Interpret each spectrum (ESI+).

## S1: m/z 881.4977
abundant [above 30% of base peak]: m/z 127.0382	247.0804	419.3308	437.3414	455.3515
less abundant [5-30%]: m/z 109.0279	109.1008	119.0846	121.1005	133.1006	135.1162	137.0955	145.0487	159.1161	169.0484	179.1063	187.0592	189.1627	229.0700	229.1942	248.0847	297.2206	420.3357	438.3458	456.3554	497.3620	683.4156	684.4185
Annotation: Small ions: 159.1161 C12H15+, 135.1162 C10H15+, 133.1006 C10H13+, 121.1005 C9H13+, 119.0846 C9H11+, 109.1008 C8H13+. tR 595 s.

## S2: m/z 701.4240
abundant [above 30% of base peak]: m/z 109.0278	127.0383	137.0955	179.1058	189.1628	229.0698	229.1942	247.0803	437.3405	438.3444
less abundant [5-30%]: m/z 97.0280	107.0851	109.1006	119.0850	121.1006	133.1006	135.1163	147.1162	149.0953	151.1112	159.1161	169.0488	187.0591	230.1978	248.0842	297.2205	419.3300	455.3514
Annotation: C40H61O10+; most likely C40H60O10 as [M+H]+. No structure assigned. (p = 0.87). tR 575 s.
Fragment ions: 455.3514 = C30H47O3+; 437.3405 = C30H45O2+; 419.3300 = C30H43O+; 297.2205 = C21H29O+; 247.0803 = C10H15O7+; 229.1942 = C17H25+; 229.0698 = C10H13O6+; 189.1628 = C14H21+; 187.0591 = C8H11O5+; 179.1058 = C11H15O2+; 169.0488 = C8H9O4+; 159.1161 = C12H15+; 151.1112 = C10H15O+; 149.0953 = C10H13O+; 147.1162 = C11H15+; 137.0955 = C9H13O+; 135.1163 = C10H15+; 133.1006 = C10H13+; 127.0383 = C6H7O3+; 121.1006 = C9H13+; 119.0850 = C9H11+; 109.1006 = C8H13+; 109.0278 = C6H5O2+; 107.0851 = C8H11+; 97.0280 = C5H5O2+

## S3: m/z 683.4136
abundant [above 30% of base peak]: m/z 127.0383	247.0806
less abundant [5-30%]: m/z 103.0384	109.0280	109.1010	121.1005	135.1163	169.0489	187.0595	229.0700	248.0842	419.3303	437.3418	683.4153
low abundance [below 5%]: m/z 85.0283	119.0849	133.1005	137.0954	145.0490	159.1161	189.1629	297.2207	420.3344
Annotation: Best ion formula, uncertain: C40H59O9+. (p = 0.87). tR 616 s.
Fragment ions: 683.4153 = C40H59O9+ (precursor); 437.3418 = C30H45O2+; 419.3303 = C30H43O+; 247.0806 = C10H15O7+; 229.0700 = C10H13O6+; 187.0595 = C8H11O5+; 169.0489 = C8H9O4+; 159.1161 = C12H15+; 145.0490 = C6H9O4+; 137.0954 = C9H13O+; 135.1163 = C10H15+; 133.1005 = C10H13+; 127.0383 = C6H7O3+; 121.1005 = C9H13+; 109.1010 = C8H13+; 109.0280 = C6H5O2+; 103.0384 = C4H7O3+

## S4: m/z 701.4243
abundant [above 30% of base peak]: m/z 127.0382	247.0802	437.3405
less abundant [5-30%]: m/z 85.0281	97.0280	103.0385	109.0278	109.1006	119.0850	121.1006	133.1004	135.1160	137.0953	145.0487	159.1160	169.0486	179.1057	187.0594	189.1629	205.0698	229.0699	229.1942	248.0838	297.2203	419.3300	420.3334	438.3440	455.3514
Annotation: C40H61O10+; most likely C40H60O10 as [M+H]+. No structure assigned. (p = 0.86). tR 609 s.
Fragment ions: 455.3514 = C30H47O3+; 437.3405 = C30H45O2+; 419.3300 = C30H43O+; 297.2203 = C21H29O+; 247.0802 = C10H15O7+; 229.1942 = C17H25+; 229.0699 = C10H13O6+; 205.0698 = C8H13O6+; 189.1629 = C14H21+; 187.0594 = C8H11O5+; 179.1057 = C11H15O2+; 169.0486 = C8H9O4+; 159.1160 = C12H15+; 145.0487 = C6H9O4+; 137.0953 = C9H13O+; 135.1160 = C10H15+; 133.1004 = C10H13+; 127.0382 = C6H7O3+; 121.1006 = C9H13+; 119.0850 = C9H11+; 109.1006 = C8H13+; 109.0278 = C6H5O2+; 103.0385 = C4H7O3+; 97.0280 = C5H5O2+; 85.0281 = C4H5O2+

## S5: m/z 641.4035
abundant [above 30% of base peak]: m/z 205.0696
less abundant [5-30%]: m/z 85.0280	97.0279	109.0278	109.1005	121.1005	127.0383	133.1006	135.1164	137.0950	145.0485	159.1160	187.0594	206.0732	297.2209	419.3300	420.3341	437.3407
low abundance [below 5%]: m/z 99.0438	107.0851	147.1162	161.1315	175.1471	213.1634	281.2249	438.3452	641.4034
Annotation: Best ion formula, uncertain: C38H57O8+. (p = 0.81). tR 602 s.
Fragment ions: 641.4034 = C38H57O8+ (precursor); 437.3407 = C30H45O2+; 419.3300 = C30H43O+; 297.2209 = C21H29O+; 205.0696 = C8H13O6+; 187.0594 = C8H11O5+; 159.1160 = C12H15+; 145.0485 = C6H9O4+; 137.0950 = C9H13O+; 135.1164 = C10H15+; 133.1006 = C10H13+; 127.0383 = C6H7O3+; 121.1005 = C9H13+; 109.1005 = C8H13+; 109.0278 = C6H5O2+; 97.0279 = C5H5O2+; 85.0280 = C4H5O2+

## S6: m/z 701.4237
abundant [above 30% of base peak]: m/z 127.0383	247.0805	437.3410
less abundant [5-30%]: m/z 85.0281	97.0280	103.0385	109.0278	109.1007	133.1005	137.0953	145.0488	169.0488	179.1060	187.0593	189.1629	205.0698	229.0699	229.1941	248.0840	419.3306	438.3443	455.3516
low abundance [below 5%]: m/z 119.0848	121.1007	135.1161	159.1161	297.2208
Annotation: C40H61O10+; most likely C40H60O10 as [M+H]+. No structure assigned. (p = 0.87). tR 606 s.
Fragment ions: 455.3516 = C30H47O3+; 437.3410 = C30H45O2+; 419.3306 = C30H43O+; 297.2208 = C21H29O+; 247.0805 = C10H15O7+; 229.1941 = C17H25+; 229.0699 = C10H13O6+; 205.0698 = C8H13O6+; 189.1629 = C14H21+; 187.0593 = C8H11O5+; 179.1060 = C11H15O2+; 169.0488 = C8H9O4+; 145.0488 = C6H9O4+; 137.0953 = C9H13O+; 133.1005 = C10H13+; 127.0383 = C6H7O3+; 109.1007 = C8H13+; 109.0278 = C6H5O2+; 103.0385 = C4H7O3+; 97.0280 = C5H5O2+; 85.0281 = C4H5O2+

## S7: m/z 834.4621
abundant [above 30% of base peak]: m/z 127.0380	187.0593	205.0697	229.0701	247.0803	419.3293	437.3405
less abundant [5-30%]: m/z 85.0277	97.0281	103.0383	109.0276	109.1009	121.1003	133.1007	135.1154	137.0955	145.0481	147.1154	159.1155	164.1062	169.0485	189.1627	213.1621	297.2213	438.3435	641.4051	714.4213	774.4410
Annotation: Losses from the precursor: C2H4O2 to 774.4410. Small ions: 159.1155 C12H15+, 133.1007 C10H13+, 121.1003 C9H13+, 109.1009 C8H13+, 103.0383 C4H7O3+, 85.0277 C4H5O2+. tR 610 s.

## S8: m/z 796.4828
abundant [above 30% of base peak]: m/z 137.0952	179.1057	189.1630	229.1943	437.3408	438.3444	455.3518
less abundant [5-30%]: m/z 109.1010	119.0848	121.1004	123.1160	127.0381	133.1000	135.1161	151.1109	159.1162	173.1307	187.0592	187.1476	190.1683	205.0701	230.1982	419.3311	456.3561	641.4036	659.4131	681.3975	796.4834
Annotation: C42H70NO13+; most likely C42H66O13 as [M+NH4]+. No structure assigned. (p = 0.86). tR 574 s.
Fragment ions: 796.4834 = C42H70NO13+ (precursor); 681.3975 = C40H57O9+; 659.4131 = C38H59O9+; 455.3518 = C30H47O3+; 437.3408 = C30H45O2+; 419.3311 = C30H43O+; 229.1943 = C17H25+; 205.0701 = C8H13O6+; 189.1630 = C14H21+; 187.1476 = C14H19+; 187.0592 = C8H11O5+; 179.1057 = C11H15O2+; 159.1162 = C12H15+; 151.1109 = C10H15O+; 137.0952 = C9H13O+; 135.1161 = C10H15+; 133.1000 = C10H13+; 127.0381 = C6H7O3+; 123.1160 = C9H15+; 121.1004 = C9H13+; 119.0848 = C9H11+; 109.1010 = C8H13+

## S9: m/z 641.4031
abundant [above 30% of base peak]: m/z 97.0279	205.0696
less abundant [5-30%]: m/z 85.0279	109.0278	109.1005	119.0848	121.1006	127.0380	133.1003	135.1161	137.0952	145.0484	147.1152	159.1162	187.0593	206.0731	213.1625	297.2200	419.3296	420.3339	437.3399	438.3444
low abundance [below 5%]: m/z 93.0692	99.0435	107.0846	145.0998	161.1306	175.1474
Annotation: Best ion formula, uncertain: C38H57O8+. (p = 0.81). tR 601 s.
Fragment ions: 437.3399 = C30H45O2+; 419.3296 = C30H43O+; 297.2200 = C21H29O+; 213.1625 = C16H21+; 205.0696 = C8H13O6+; 187.0593 = C8H11O5+; 175.1474 = C13H19+; 159.1162 = C12H15+; 145.0998 = C11H13+; 145.0484 = C6H9O4+; 137.0952 = C9H13O+; 135.1161 = C10H15+; 133.1003 = C10H13+; 127.0380 = C6H7O3+; 121.1006 = C9H13+; 119.0848 = C9H11+; 109.1005 = C8H13+; 109.0278 = C6H5O2+; 107.0846 = C8H11+; 99.0435 = C5H7O2+; 97.0279 = C5H5O2+; 93.0692 = C7H9+; 85.0279 = C4H5O2+

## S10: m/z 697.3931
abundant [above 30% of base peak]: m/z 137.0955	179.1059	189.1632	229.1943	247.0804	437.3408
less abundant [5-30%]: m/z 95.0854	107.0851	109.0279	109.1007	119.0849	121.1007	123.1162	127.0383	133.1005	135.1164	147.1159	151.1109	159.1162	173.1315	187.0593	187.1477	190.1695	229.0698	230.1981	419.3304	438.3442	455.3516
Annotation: Ranked ion formulas (unconfirmed): C40H57O10+ 0.64. Top candidate: [M+H]+ of C40H56O10. Under C40H57O10+: main product ions: 455.3516 C30H47O3+, 437.3408 C30H45O2+, 419.3304 C30H43O+, 247.0804 C10H15O7+, 229.1943 C17H25+, 229.0698 C10H13O6+, 189.1632 C14H21+, 187.1477 C14H19+, 187.0593 C8H11O5+, 179.1059 C11H15O2+, 173.1315 C13H17+, 159.1162 C12H15+, 151.1109 C10H15O+, 147.1159 C11H15+, 137.0955 C9H13O+, 135.1164 C10H15+, 133.1005 C10H13+, 127.0383 C6H7O3+, 123.1162 C9H15+, 121.1007 C9H13+, 119.0849 C9H11+, 109.1007 C8H13+, 109.0279 C6H5O2+, 107.0851 C8H11+, 95.0854 C7H11+. tR 593 s.

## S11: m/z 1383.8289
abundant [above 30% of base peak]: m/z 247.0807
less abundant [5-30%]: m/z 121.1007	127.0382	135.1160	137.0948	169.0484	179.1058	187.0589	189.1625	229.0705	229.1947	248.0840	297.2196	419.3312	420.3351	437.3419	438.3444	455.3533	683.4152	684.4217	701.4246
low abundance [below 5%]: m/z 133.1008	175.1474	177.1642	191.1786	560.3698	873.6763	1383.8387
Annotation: Small ions: 135.1160 C10H15+, 121.1007 C9H13+. tR 595 s.

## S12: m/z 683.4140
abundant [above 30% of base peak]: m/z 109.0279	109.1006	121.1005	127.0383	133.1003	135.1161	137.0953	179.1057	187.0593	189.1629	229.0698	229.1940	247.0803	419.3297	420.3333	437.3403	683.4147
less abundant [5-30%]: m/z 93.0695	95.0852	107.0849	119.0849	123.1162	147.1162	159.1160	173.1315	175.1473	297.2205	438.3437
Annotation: Best ion formula, uncertain: C40H59O9+. (p = 0.87). tR 582 s.
Fragment ions: 683.4147 = C40H59O9+ (precursor); 437.3403 = C30H45O2+; 419.3297 = C30H43O+; 297.2205 = C21H29O+; 247.0803 = C10H15O7+; 229.1940 = C17H25+; 229.0698 = C10H13O6+; 189.1629 = C14H21+; 187.0593 = C8H11O5+; 179.1057 = C11H15O2+; 175.1473 = C13H19+; 173.1315 = C13H17+; 159.1160 = C12H15+; 147.1162 = C11H15+; 137.0953 = C9H13O+; 135.1161 = C10H15+; 133.1003 = C10H13+; 127.0383 = C6H7O3+; 123.1162 = C9H15+; 121.1005 = C9H13+; 119.0849 = C9H11+; 109.1006 = C8H13+; 109.0279 = C6H5O2+; 107.0849 = C8H11+; 95.0852 = C7H11+; 93.0695 = C7H9+

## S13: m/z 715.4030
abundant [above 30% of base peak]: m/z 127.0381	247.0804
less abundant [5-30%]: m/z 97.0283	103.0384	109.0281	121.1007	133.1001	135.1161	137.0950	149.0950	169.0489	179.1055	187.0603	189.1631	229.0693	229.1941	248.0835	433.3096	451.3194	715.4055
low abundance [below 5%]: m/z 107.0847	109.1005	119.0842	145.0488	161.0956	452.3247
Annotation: Best ion formula, uncertain: C40H59O11+. (p = 0.63). tR 589 s.
Fragment ions: 715.4055 = C40H59O11+ (precursor); 451.3194 = C30H43O3+; 433.3096 = C30H41O2+; 247.0804 = C10H15O7+; 229.1941 = C17H25+; 229.0693 = C10H13O6+; 189.1631 = C14H21+; 187.0603 = C8H11O5+; 179.1055 = C11H15O2+; 169.0489 = C8H9O4+; 161.0956 = C11H13O+; 149.0950 = C10H13O+; 145.0488 = C6H9O4+; 137.0950 = C9H13O+; 135.1161 = C10H15+; 133.1001 = C10H13+; 127.0381 = C6H7O3+; 121.1007 = C9H13+; 119.0842 = C9H11+; 109.1005 = C8H13+; 109.0281 = C6H5O2+; 107.0847 = C8H11+; 103.0384 = C4H7O3+; 97.0283 = C5H5O2+

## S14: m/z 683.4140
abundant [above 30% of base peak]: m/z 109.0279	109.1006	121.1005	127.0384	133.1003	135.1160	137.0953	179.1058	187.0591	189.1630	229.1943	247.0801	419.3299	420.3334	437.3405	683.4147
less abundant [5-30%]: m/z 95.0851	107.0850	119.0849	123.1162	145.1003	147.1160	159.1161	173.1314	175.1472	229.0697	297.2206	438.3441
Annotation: Best ion formula, uncertain: C40H59O9+. (p = 0.87). tR 584 s.
Fragment ions: 683.4147 = C40H59O9+ (precursor); 437.3405 = C30H45O2+; 419.3299 = C30H43O+; 297.2206 = C21H29O+; 247.0801 = C10H15O7+; 229.1943 = C17H25+; 229.0697 = C10H13O6+; 189.1630 = C14H21+; 187.0591 = C8H11O5+; 179.1058 = C11H15O2+; 175.1472 = C13H19+; 173.1314 = C13H17+; 159.1161 = C12H15+; 147.1160 = C11H15+; 145.1003 = C11H13+; 137.0953 = C9H13O+; 135.1160 = C10H15+; 133.1003 = C10H13+; 127.0384 = C6H7O3+; 123.1162 = C9H15+; 121.1005 = C9H13+; 119.0849 = C9H11+; 109.1006 = C8H13+; 109.0279 = C6H5O2+; 107.0850 = C8H11+; 95.0851 = C7H11+

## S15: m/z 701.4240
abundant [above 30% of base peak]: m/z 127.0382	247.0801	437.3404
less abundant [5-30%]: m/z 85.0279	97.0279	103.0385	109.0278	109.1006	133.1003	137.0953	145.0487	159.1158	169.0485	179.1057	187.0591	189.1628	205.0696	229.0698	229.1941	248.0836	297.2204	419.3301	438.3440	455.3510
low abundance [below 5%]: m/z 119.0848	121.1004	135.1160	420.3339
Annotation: C40H61O10+; most likely C40H60O10 as [M+H]+. No structure assigned. (p = 0.87). tR 607 s.
Fragment ions: 455.3510 = C30H47O3+; 437.3404 = C30H45O2+; 419.3301 = C30H43O+; 297.2204 = C21H29O+; 247.0801 = C10H15O7+; 229.1941 = C17H25+; 229.0698 = C10H13O6+; 205.0696 = C8H13O6+; 189.1628 = C14H21+; 187.0591 = C8H11O5+; 179.1057 = C11H15O2+; 169.0485 = C8H9O4+; 159.1158 = C12H15+; 145.0487 = C6H9O4+; 137.0953 = C9H13O+; 135.1160 = C10H15+; 133.1003 = C10H13+; 127.0382 = C6H7O3+; 121.1004 = C9H13+; 119.0848 = C9H11+; 109.1006 = C8H13+; 109.0278 = C6H5O2+; 103.0385 = C4H7O3+; 97.0279 = C5H5O2+; 85.0279 = C4H5O2+

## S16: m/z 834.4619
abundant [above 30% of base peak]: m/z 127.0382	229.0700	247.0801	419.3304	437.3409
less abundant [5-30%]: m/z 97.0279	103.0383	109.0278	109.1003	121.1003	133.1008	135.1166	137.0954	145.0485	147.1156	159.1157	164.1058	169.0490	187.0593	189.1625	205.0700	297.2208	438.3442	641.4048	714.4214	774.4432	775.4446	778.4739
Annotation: Losses from the precursor: C2H4O2 to 774.4432. Small ions: 159.1157 C12H15+, 147.1156 C11H15+, 135.1166 C10H15+, 133.1008 C10H13+, 121.1003 C9H13+, 109.1003 C8H13+, 103.0383 C4H7O3+. tR 608 s.

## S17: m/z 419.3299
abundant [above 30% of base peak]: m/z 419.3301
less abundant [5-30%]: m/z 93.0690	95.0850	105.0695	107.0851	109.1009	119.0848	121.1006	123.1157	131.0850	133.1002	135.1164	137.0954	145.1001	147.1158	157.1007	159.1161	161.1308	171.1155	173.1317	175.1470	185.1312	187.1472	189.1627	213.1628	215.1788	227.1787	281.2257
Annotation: Best ion formula, uncertain: C30H43O+. (p = 0.76). tR 596 s.
Fragment ions: 419.3301 = C30H43O+ (precursor); 281.2257 = C21H29+; 227.1787 = C17H23+; 215.1788 = C16H23+; 213.1628 = C16H21+; 189.1627 = C14H21+; 187.1472 = C14H19+; 185.1312 = C14H17+; 175.1470 = C13H19+; 173.1317 = C13H17+; 171.1155 = C13H15+; 159.1161 = C12H15+; 157.1007 = C12H13+; 147.1158 = C11H15+; 145.1001 = C11H13+; 137.0954 = C9H13O+; 135.1164 = C10H15+; 133.1002 = C10H13+; 131.0850 = C10H11+; 123.1157 = C9H15+; 121.1006 = C9H13+; 119.0848 = C9H11+; 109.1009 = C8H13+; 107.0851 = C8H11+; 105.0695 = C8H9+; 95.0850 = C7H11+; 93.0690 = C7H9+

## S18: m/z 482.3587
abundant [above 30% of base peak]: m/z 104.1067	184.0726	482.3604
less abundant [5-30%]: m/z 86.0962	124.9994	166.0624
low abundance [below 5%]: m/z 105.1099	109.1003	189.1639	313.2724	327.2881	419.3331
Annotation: Probably LPC O-16:0, C24H52NO6P, as [M+H]+. (p = 0.82). tR 614 s.
Fragment ions: 482.3604 = C24H53NO6P+ (precursor); 313.2724 = C19H37O3+; 189.1639 = C14H21+; 184.0726 = C5H15NO4P+; 166.0624 = C5H13NO3P+; 124.9994 = C2H6O4P+; 104.1067 = C5H14NO+; 86.0962 = C5H12N+

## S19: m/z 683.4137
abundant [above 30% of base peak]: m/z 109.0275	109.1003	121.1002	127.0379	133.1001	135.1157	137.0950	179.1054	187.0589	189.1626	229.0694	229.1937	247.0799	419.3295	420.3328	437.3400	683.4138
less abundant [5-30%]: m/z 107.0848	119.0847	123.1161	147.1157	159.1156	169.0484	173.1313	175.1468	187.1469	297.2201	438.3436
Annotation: Best ion formula, uncertain: C40H59O9+. (p = 0.87). tR 580 s.
Fragment ions: 683.4138 = C40H59O9+ (precursor); 437.3400 = C30H45O2+; 419.3295 = C30H43O+; 297.2201 = C21H29O+; 247.0799 = C10H15O7+; 229.1937 = C17H25+; 229.0694 = C10H13O6+; 189.1626 = C14H21+; 187.1469 = C14H19+; 187.0589 = C8H11O5+; 179.1054 = C11H15O2+; 175.1468 = C13H19+; 173.1313 = C13H17+; 169.0484 = C8H9O4+; 159.1156 = C12H15+; 147.1157 = C11H15+; 137.0950 = C9H13O+; 135.1157 = C10H15+; 133.1001 = C10H13+; 127.0379 = C6H7O3+; 123.1161 = C9H15+; 121.1002 = C9H13+; 119.0847 = C9H11+; 109.1003 = C8H13+; 109.0275 = C6H5O2+; 107.0848 = C8H11+

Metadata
Organism or sample type: Melophlus (sponge)
Extract: dichloromethane-methanol (1:1)
Method: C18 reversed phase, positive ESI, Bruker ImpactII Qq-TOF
Setting: Guam
Material: frozen sponge tissue
Project: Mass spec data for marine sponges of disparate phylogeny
